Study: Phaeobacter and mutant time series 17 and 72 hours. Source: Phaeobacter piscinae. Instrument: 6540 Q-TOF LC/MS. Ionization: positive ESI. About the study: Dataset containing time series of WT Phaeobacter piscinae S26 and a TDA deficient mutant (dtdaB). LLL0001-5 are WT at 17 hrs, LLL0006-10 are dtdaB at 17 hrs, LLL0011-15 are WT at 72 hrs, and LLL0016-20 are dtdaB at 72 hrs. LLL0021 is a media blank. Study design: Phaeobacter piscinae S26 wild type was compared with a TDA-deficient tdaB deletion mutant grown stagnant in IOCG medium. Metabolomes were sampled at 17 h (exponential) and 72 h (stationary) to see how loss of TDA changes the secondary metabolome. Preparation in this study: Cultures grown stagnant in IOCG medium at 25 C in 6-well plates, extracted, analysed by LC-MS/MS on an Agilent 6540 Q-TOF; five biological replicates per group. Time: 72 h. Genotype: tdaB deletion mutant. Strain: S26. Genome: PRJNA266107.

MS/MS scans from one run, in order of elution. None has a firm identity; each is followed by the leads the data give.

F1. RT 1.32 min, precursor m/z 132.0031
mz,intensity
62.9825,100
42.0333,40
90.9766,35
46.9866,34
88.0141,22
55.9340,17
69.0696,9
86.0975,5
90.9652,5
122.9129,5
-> Reads as inorganic or metal-containing ion. Estimated probability 0.80.

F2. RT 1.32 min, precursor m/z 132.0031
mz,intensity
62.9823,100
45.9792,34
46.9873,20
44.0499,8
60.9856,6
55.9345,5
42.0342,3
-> Reads as inorganic or metal-containing ion. Estimated probability 0.80.

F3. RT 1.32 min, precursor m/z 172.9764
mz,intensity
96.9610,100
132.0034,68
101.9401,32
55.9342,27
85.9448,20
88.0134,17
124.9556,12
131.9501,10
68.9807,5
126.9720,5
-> Reads as inorganic or metal-containing ion. Estimated probability 0.80.

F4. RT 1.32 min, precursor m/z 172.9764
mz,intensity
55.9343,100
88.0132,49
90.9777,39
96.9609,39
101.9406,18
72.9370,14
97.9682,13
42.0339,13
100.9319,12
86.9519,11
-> Reads as inorganic or metal-containing ion. Estimated probability 0.80.

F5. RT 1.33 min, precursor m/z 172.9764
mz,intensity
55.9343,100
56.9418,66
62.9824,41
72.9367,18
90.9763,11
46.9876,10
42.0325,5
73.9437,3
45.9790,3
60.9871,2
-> Reads as inorganic or metal-containing ion. Estimated probability 0.80.

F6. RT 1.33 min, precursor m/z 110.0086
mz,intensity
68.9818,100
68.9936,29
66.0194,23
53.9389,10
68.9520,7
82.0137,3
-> Ion formula probably CH4NO5+. Much of the strong signal is not assigned to this ion.

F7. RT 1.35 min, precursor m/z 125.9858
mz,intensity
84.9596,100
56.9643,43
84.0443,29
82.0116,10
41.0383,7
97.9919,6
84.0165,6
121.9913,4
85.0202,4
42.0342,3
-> Reads as inorganic or metal-containing ion. Estimated probability 0.80.

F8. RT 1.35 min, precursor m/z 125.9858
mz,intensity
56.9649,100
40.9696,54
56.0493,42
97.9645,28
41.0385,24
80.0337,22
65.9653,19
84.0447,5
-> Reads as inorganic or metal-containing ion. Estimated probability 0.80.

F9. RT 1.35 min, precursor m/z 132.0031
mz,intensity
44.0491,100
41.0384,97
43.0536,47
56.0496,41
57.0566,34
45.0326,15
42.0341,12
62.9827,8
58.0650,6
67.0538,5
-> Probably not a sample metabolite as such: salt cluster ion, C3H4NO2Na2+. A better scan would help confirm this. Estimated probability 0.95.

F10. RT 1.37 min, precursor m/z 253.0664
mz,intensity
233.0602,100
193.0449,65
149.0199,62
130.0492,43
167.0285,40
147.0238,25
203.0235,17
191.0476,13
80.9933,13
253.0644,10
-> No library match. No confident formula. Losses from the precursor: HF to 233.0602, C2H4O2 to 193.0449.

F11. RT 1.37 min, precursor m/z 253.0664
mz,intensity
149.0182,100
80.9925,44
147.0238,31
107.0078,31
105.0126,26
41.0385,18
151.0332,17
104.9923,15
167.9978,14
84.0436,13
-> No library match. No confident formula. Fragments with one fitting formula: 41.0385 C3H5+.

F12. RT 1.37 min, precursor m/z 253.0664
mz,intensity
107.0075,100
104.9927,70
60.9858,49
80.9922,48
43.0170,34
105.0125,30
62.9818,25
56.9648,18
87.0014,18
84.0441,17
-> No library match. No confident formula. Fragments with one fitting formula: 43.0170 C2H3O+.

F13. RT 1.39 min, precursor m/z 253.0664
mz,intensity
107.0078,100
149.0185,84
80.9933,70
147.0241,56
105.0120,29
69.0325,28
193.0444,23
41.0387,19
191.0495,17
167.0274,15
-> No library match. No confident formula. Fragments with one fitting formula: 41.0387 C3H5+.

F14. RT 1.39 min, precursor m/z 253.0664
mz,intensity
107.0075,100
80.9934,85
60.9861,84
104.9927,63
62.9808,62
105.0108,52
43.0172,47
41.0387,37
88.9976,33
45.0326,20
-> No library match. No confident formula. Fragments with one fitting formula: 45.0326 C2H5O+, 43.0172 C2H3O+, 41.0387 C3H5+.

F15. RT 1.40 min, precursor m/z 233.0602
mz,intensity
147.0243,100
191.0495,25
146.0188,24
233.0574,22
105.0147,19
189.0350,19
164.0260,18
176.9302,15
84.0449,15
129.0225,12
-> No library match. No confident formula. Losses from the precursor: C2H2O to 191.0495. Fragments with one fitting formula: 84.0449 C4H6NO+.

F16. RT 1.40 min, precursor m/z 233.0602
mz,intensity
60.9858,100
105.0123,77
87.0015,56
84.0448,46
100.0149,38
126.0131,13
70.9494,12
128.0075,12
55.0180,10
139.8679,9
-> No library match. No confident formula. Fragments with one fitting formula: 84.0448 C4H6NO+, 55.0180 C3H3O+. Often a marker: 84.0448 (glutamate or glutamine fragment); isomers are possible.

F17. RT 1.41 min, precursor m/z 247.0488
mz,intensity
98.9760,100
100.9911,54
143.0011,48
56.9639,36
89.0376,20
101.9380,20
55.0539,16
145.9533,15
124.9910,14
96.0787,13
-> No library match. No confident formula. Losses from the precursor: C6H10O4 to 100.9911. Fragments with one fitting formula: 55.0539 C4H7+.

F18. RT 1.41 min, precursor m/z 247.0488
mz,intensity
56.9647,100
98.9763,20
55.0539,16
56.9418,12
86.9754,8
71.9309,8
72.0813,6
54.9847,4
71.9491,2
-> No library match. No confident formula. Fragments with one fitting formula: 72.0813 C4H10N+, 55.0539 C4H7+.

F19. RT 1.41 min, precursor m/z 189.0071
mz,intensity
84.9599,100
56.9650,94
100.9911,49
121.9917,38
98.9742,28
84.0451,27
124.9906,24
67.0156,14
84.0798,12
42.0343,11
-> Probably not a sample metabolite as such: calcium adduct ion, CaC5H9O5+. Estimated probability 0.86.

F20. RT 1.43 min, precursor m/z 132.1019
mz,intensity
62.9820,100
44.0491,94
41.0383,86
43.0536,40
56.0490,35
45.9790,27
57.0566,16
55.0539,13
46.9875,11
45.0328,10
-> Tentatively Leucine, CC(C)CC(N)C(=O)O or a related isomer (C6H13NO2, [M+H]+). Class: Carboxylic acids and derivatives. Estimated probability 0.65.
Peak assignments: 56.0490 C3H6N+ loss of C3H8O2; 55.0539 C4H7+ loss of C2H7NO2; 45.0328 C2H5O+ loss of C4H9NO; 44.0491 C2H6N+ loss of C4H8O2; 43.0536 C3H7+ loss of C3H7NO2; 41.0383 C3H5+ loss of C3H9NO2
Structure candidates for C6H13NO2 [M+H]+, most likely first: Leucine, CC(C)CC(N)C(=O)O, p=65%; Isoleucine, CCC(C)C(N)C(=O)O, p=5%; not listed, p=30%

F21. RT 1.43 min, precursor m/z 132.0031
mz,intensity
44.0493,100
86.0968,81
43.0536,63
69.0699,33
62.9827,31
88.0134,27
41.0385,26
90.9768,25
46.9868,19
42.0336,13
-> Probably not a sample metabolite as such: salt cluster ion, C3H4NO2Na2+. A better scan would help confirm this. Estimated probability 0.95.

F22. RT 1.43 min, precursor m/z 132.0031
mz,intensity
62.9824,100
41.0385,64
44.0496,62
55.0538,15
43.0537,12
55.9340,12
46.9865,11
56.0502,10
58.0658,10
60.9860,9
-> Probably not a sample metabolite as such: salt cluster ion, C3H4NO2Na2+. A better scan would help confirm this. Estimated probability 0.95.

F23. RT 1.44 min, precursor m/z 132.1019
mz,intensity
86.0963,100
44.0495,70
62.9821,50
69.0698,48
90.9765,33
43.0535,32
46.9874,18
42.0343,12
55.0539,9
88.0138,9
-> Tentatively Leucine, CC(C)CC(N)C(=O)O or a related isomer (C6H13NO2, [M+H]+). Class: Carboxylic acids and derivatives. Estimated probability 0.54.
Peak assignments: 86.0963 C5H12N+ loss of CH2O2; 69.0698 C5H9+ loss of CH5NO2; 55.0539 C4H7+ loss of C2H7NO2; 44.0495 C2H6N+ loss of C4H8O2; 43.0535 C3H7+ loss of C3H7NO2; 42.0343 C2H4N+ loss of C4H10O2
Structure candidates for C6H13NO2 [M+H]+, most likely first: Leucine, CC(C)CC(N)C(=O)O, p=54%; Isoleucine, CCC(C)C(N)C(=O)O, p=10%; not listed, p=36%

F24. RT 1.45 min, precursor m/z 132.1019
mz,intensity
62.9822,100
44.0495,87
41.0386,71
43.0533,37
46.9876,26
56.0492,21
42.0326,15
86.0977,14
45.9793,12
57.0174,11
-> Tentatively Leucine, CC(C)CC(N)C(=O)O or a related isomer (C6H13NO2, [M+H]+). Class: Carboxylic acids and derivatives. Estimated probability 0.65.
Peak assignments: 56.0492 C3H6N+ loss of C3H8O2; 44.0495 C2H6N+ loss of C4H8O2; 43.0533 C3H7+ loss of C3H7NO2; 42.0326 C2H4N+ loss of C4H10O2; 41.0386 C3H5+ loss of C3H9NO2
Structure candidates for C6H13NO2 [M+H]+, most likely first: Leucine, CC(C)CC(N)C(=O)O, p=65%; Isoleucine, CCC(C)C(N)C(=O)O, p=5%; not listed, p=30%

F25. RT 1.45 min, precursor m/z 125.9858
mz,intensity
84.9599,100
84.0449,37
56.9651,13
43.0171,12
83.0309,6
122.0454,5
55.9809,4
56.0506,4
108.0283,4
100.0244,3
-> Reads as inorganic or metal-containing ion. Estimated probability 0.80.

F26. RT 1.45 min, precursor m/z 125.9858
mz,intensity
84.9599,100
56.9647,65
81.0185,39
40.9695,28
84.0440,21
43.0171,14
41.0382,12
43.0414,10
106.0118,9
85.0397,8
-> Reads as inorganic or metal-containing ion. A better scan would help confirm this. Estimated probability 0.78.

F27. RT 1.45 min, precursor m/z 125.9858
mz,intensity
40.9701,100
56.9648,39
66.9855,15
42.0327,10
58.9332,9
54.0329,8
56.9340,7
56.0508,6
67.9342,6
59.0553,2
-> Reads as inorganic or metal-containing ion. Estimated probability 0.80.

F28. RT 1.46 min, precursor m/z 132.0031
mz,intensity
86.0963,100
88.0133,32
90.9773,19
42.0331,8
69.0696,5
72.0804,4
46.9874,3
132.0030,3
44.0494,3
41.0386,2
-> Probably not a sample metabolite as such: salt cluster ion, C3H4NO2Na2+. A better scan would help confirm this. Estimated probability 0.95.

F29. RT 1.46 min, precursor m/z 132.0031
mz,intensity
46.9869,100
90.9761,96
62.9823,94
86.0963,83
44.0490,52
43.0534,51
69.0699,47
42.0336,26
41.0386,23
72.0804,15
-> Probably not a sample metabolite as such: salt cluster ion, C3H4NO2Na2+. A better scan would help confirm this. Estimated probability 0.95.

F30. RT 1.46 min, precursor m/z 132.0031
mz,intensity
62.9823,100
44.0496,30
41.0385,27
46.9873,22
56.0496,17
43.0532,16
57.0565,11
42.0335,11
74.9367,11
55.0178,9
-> Probably not a sample metabolite as such: salt cluster ion, C3H4NO2Na2+. A better scan would help confirm this. Estimated probability 0.95.

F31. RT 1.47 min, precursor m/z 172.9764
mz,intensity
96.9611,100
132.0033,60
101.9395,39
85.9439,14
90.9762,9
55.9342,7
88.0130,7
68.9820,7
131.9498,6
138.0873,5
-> Reads as inorganic or metal-containing ion. Estimated probability 0.80.

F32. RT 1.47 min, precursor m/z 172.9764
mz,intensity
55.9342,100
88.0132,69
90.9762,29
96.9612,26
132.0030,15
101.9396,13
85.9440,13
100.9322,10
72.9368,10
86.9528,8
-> Reads as inorganic or metal-containing ion. Estimated probability 0.80.

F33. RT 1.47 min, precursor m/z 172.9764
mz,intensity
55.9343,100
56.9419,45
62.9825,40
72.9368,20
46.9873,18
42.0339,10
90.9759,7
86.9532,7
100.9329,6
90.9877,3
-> Reads as inorganic or metal-containing ion. Estimated probability 0.80.

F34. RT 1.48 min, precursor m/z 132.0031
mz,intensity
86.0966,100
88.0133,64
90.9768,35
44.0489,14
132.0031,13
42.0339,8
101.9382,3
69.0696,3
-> Probably not a sample metabolite as such: salt cluster ion, C3H4NO2Na2+. A better scan would help confirm this. Estimated probability 0.95.
